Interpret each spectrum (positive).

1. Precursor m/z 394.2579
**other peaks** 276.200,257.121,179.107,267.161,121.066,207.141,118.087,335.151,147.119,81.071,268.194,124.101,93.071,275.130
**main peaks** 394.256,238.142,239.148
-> Best ion formula, uncertain: C22H36NO5+. A better scan would help confirm this. Elutes at 3.9 min.

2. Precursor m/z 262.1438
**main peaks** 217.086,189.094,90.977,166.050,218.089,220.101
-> Precursor loses C2H7N to 217.086. Likely formula C15H19NO3 ([M+H]+, ion C15H20NO3+). Elutes at 3.9 min.
Candidates for C15H19NO3 [M+H]+, with the chance of each: CCc1c(C)c2ccc(O)c(CN(C)C)c2oc1=O, p=19%; Cc1c(C)c2cc(CN(C)C)c(O)c(C)c2oc1=O, p=13%; CCc1cc(=O)oc2cc(C)c(CN(C)C)c(O)c12, p=4%; CCc1cc(=O)oc2c(C)c(O)c(CN(C)C)cc12, p=3%; not listed, p=61%

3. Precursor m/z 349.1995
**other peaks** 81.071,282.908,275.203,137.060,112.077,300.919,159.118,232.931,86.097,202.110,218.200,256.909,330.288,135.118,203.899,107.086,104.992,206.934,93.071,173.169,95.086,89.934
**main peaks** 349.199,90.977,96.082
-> Small ions: 112.077 C6H10NO+, 107.086 C8H11+, 96.082 C6H10N+, 95.086 C7H11+, 93.071 C7H9+, 86.097 C5H12N+, 81.071 C6H9+. Elutes at 3.9 min.

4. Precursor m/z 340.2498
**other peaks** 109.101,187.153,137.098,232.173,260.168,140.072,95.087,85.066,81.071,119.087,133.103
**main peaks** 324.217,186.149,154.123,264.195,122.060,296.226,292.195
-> Best ion formula, uncertain: C19H34NO4+. A better scan would help confirm this. Elutes at 3.9 min.

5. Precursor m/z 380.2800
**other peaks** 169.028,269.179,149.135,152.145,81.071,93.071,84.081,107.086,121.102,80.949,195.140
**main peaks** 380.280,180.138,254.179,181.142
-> Small ions: 93.071 C7H9+, 81.071 C6H9+. Formula candidates: C22H38NO4+ (50% of fragment height). Elutes at 3.9 min.

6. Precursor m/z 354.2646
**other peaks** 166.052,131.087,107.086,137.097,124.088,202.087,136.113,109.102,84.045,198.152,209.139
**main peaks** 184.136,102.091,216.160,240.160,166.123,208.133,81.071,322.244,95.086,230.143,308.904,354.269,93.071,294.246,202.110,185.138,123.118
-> Best ion formula, uncertain: C20H36NO4+. Another ion of the same compound would help confirm this. Elutes at 3.9 min.

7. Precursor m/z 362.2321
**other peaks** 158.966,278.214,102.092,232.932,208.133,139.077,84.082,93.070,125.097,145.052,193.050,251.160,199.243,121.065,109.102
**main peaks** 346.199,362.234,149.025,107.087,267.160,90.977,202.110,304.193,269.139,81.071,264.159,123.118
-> Main product ions: 267.160 C15H23O4+, 107.087 C8H11+. Best ion formula, uncertain: C21H32NO4+. Elutes at 3.9 min.

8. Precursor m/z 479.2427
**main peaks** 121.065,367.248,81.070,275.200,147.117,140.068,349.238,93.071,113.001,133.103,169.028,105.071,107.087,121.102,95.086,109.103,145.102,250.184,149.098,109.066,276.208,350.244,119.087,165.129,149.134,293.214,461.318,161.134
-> Small ions: 147.117 C11H15+, 145.102 C11H13+, 121.102 C9H13+, 109.066 C7H9O+, 105.071 C8H9+, 95.086 C7H11+, 93.071 C7H9+, 81.070 C6H9+. Elutes at 3.9 min.

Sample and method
Organism: Zea mays
Mass spectrometer: Q-Exactive
Preparation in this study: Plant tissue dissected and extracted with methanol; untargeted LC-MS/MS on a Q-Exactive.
Treatment: untreated control
Material: corn plant tissue
Extract: methanol
Project: Corn-Bacillus Interaction V
MassIVE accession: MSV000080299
